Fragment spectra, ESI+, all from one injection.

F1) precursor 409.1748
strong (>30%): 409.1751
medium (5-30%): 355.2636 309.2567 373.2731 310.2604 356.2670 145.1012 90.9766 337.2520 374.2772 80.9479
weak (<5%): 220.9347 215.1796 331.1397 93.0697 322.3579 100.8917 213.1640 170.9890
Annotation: Best ion formula, uncertain: C21H26N2NaO5+. This ion alone may not settle the call. Eluted at 5.4 min.

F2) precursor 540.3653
strong (>30%): 184.0733 [C5H15NO4P+] 104.1069 [C5H14NO+]
medium (5-30%): 86.0965 [C5H12N+] 540.3630 [C26H55NO8P+ (precursor)] 142.9390 495.2023 200.9524 64.9777 60.0812 [C3H10N+] 522.3566 [C26H53NO7P+ (H2O lost)]
Annotation: C26H55NO8P+; most likely C26H54NO8P as [M+H]+. No structure assigned. Likely class: Glycerophospholipids. Eluted at 5.5 min.

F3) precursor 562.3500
strong (>30%): 104.1069 [C5H14NO+] 503.2736 [C23H45NaO8P+ (C3H9N lost)]
medium (5-30%): 86.0965 [C5H12N+] 146.9817 [C2H5NaO4P+] 140.0680 [C5H11NNaO2+]
weak (<5%): 316.2907 379.2820 133.0860 457.4952 89.0598
Annotation: A weak lead: LPC 18:0;O, C26H54NO8P, [M+Na]+. Eluted at 5.5 min.

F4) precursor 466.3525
strong (>30%): 395.2946 [C27H39O2+ (H9NO3 lost)] 413.3060 [C27H41O3+ (2 H2O + NH3 lost)] 262.9218
medium (5-30%): 313.2149 431.3151 [C27H43O4+ (H2O + NH3 lost)] 287.1992 194.9353 377.2817 145.1016 [C11H13+] 396.2984 251.1781 169.1011 [C13H13+] 159.1172 [C12H15+] 414.3097 64.9777 143.0848 [C11H11+] 295.2049 253.1924 225.1638 [C17H21+] 143.1066 [C8H15O2+] 90.9766 81.0701 [C6H9+] 246.0971
weak (<5%): 198.1379 215.0487 82.9970
Annotation: C27H48NO5+; most likely C27H44O5 as [M+NH4]+. No structure assigned. Likely class: Steroids and steroid derivatives. Eluted at 5.5 min.
Possible structures for C27H44O5 [M+NH4]+ (probability): 2-Deoxyecdysone, CC(C(O)CCC(C)(C)O)C1CCC2(O)C3=CC(=O)C4CC(O)CCC4(C)C3CCC12C: 0.15 | something else: 0.85

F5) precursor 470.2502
strong (>30%): 285.2421 [C17H33O3+] 88.0394 [C3H6NO2+] 155.0107 [C3H8O5P+]
medium (5-30%): 106.0499 [C3H8NO3+] 365.2086 [C17H34O6P+] 286.2447 71.0859 [C5H11+] 57.0705 [C4H9+] 298.2367 [C17H32NO3+] 60.0449 [C2H6NO+] 95.0855 [C7H11+] 85.1014 [C6H13+]
weak (<5%): 64.9780 173.0201 [C3H10O6P+] 129.9887 67.0546 [C5H7+] 98.9843 81.0697 109.1008
Annotation: A weak lead: LPS 14:0, C20H40NO9P, [M+H]+. Eluted at 5.5 min.

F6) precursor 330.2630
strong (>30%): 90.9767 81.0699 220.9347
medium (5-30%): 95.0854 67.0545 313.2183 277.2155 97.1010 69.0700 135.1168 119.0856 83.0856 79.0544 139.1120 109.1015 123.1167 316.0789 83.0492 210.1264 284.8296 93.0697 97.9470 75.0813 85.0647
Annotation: Best ion formula, uncertain: C18H36NO4+. Some main peaks are unassigned, so the spectrum may be mixed. Eluted at 5.6 min.

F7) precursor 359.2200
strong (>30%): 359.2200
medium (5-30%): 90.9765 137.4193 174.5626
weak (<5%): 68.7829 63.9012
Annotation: Best ion formula, uncertain: C20H32NaO4+. This scan alone may not settle the call. Eluted at 5.6 min.

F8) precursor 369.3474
strong (>30%): 100.0757 [C5H10NO+] 369.3476 [C22H45N2O2+ (precursor)] 310.2732 [C19H36NO2+ (C3H9N lost)]
medium (5-30%): 301.1671 83.0492 [C5H7O+] 283.1571 90.9767
weak (<5%): 311.2763
Annotation: Best ion formula, uncertain: C22H45N2O2+. Eluted at 5.6 min.
Possible structures for C22H45N2O2 [M]+ (probability): CCCCCCCCCCCCCC(=O)N(CCC[N+](C)(C)C)C(C)=O (in silico): 0.13 | something else: 0.87

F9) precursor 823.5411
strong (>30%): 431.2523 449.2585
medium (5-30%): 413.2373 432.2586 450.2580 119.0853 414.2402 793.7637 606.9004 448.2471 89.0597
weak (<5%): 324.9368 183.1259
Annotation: By mass alone: 119.0853 C9H11+, 89.0597 C4H9O2+. Formula: undetermined. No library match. Eluted at 5.7 min.

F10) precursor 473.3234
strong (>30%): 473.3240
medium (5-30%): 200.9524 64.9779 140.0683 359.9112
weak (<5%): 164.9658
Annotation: The ion is C27H46NaO5+. This ion alone may not settle the call. Eluted at 5.8 min.

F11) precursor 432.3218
strong (>30%): 432.3222 [C25H42N3O3+ (precursor)] 109.0759 [C6H9N2+]
medium (5-30%): 90.9766 126.1025 [C6H12N3+] 170.0923 [C7H12N3O2+] 388.3320 [C24H42N3O+ (CO2 lost)] 153.0661 [C7H9N2O2+] 397.3094 [C25H39N3O+•] 84.0807 [C5H10N+]
weak (<5%): 158.9642 89.0595 227.1811 96.0680 314.0816 304.8206
Annotation: Best ion formula, uncertain: C25H42N3O3+. Eluted at 5.8 min.

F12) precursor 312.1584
strong (>30%): 227.0704 [C14H11O3+ from *C(=O)C=CC=CC=Cc1ccc2c(c1)OCO2] 169.0648 [C12H9O+] 112.0757 [C6H10NO+ from *C(=O)N1CCCCC1]
medium (5-30%): 197.0596 [C13H9O2+] 312.1588 [C19H22NO3+ (precursor)] 141.0698 [C11H9+] 199.0753 [C13H11O2+ from *C=CC=CC=Cc1ccc2c(c1)OCO2] 69.0701 [C5H9+] 131.0491 [C9H7O+] 228.0737 86.0965 [C5H12N+ from *N1CCCCC1] 248.9001 161.0595 [C10H9O2+] 84.0808 [C5H10N+ tetrahydropyridinium (piperidine type)]
weak (<5%): 266.9108 164.1066
Annotation: Likely Piperettine, O=C(C=CC=CC=Cc1ccc2c(c1)OCO2)N1CCCCC1 (C19H21NO3, [M+H]+). Likely class: Benzodioxoles. Eluted at 5.8 min.
Possible structures for C19H21NO3 [M+H]+ (probability): Piperettine, O=C(C=CC=CC=Cc1ccc2c(c1)OCO2)N1CCCCC1: 0.72 | something else: 0.28

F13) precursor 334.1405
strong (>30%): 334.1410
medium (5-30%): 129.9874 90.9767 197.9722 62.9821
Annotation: The ion is C19H21NNaO3+. This ion alone may not settle the call. Eluted at 5.8 min.

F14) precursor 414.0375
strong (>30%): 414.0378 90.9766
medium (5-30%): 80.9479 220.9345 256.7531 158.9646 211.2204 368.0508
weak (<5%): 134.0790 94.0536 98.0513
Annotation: Likely inorganic or metal-containing ion. Eluted at 5.9 min.

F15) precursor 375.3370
strong (>30%): 72.0810 [C4H10N+] 358.3113 [C24H40NO+ (NH3 lost)] 375.3358 [C24H43N2O+ (precursor)] 90.9766
medium (5-30%): 70.0655 [C4H8N+] 274.9025 149.8240
weak (<5%): 184.7819 57.0218
Annotation: C24H43N2O+; most likely C24H42N2O as [M+H]+. No structure assigned. Eluted at 5.9 min.

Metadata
Source: Homo sapiens
Mass spectrometer: Q Exactive
Preparation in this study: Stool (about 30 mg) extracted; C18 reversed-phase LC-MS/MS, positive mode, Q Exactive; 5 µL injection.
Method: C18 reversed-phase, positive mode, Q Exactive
Material: feces
Clinical group: inflammatory bowel disease
Title: SEED - Hyperbaric
Repository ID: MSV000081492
